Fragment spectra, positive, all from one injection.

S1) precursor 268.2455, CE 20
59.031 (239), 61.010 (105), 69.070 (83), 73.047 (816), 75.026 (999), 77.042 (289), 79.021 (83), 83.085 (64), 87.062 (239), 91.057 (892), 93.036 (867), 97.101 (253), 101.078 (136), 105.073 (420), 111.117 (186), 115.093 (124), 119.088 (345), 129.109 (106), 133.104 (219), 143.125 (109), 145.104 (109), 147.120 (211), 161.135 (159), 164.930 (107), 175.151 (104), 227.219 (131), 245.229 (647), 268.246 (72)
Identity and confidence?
Formula: undetermined. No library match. Retention time: 74 s.

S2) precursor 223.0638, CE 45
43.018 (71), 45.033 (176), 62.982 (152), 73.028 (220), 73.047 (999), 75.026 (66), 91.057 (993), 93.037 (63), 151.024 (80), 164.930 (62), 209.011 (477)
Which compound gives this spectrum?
Reads as metal adduct ion. Estimated probability 0.91. Retention time: 74 s.

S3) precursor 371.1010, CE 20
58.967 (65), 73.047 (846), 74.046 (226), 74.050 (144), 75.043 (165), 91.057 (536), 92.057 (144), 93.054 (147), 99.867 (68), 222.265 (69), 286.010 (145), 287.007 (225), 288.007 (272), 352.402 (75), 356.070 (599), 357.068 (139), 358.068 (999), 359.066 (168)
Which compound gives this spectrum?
Reads as metal adduct ion. Estimated probability 0.50. Retention time: 79 s.

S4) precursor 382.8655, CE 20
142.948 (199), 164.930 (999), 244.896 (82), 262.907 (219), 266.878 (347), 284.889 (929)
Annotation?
Reads as inorganic or metal-containing ion. Estimated probability 0.80. Retention time: 78 s.

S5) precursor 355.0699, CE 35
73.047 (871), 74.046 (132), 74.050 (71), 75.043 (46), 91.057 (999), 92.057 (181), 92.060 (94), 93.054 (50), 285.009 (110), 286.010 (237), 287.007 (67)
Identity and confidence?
Reads as siloxane background ion. A better scan would help confirm this. Estimated probability 0.93. Retention time: 75 s.

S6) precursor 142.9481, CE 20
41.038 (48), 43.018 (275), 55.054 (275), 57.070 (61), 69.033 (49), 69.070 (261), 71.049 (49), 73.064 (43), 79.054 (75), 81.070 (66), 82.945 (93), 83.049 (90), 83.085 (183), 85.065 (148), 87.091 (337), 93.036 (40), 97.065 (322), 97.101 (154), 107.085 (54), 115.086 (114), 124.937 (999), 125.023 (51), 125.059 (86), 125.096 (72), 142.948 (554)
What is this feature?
Neutral losses: H2O to 124.937. Formula: undetermined. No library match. Retention time: 79 s.

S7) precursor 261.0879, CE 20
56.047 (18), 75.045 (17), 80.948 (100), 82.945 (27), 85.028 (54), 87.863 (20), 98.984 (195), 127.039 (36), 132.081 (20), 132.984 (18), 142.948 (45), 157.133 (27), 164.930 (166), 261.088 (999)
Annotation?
Ion formula C8H18N2NaO4S+; adduct and structure open. A better scan would help confirm this. Retention time: 77 s.

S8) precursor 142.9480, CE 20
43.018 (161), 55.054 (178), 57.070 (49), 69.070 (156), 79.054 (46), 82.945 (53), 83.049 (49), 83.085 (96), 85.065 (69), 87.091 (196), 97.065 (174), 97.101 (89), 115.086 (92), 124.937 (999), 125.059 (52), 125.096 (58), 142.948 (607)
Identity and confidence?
Neutral losses: H2O to 124.937. Formula: undetermined. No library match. Retention time: 74 s.

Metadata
Sample origin: Homo sapiens
Instrument: Thermo Orbitrap Fusion Lumos Tribrid
Study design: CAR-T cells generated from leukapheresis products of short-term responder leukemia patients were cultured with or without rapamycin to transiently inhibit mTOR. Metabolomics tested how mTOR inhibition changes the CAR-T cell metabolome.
This injection: health: leukemia, short-term responder to CD19 CAR T therapy; method: reversed-phase positive mode; material: CAR-T cells; treatment: rapamycin (mTOR inhibitor); outcome: Short term responders
Data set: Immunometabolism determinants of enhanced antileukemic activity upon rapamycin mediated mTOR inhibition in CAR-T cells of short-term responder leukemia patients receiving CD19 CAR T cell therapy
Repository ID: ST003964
